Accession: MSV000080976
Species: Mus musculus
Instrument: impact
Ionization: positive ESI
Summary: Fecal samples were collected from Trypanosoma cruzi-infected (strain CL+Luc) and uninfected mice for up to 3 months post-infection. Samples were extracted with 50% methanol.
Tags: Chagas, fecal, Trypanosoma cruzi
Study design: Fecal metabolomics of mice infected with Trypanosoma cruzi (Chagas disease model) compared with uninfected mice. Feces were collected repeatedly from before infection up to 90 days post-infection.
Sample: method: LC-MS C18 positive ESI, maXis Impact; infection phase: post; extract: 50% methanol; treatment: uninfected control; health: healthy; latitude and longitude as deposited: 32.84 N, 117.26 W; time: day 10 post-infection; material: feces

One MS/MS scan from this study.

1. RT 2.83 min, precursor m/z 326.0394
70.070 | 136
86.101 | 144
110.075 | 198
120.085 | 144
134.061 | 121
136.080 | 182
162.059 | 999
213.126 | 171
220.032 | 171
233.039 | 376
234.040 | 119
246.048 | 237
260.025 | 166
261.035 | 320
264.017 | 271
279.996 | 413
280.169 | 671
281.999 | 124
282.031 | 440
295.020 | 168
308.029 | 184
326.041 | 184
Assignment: Ion formula probably C11H12N5O3S2+. This scan alone may not settle the call.
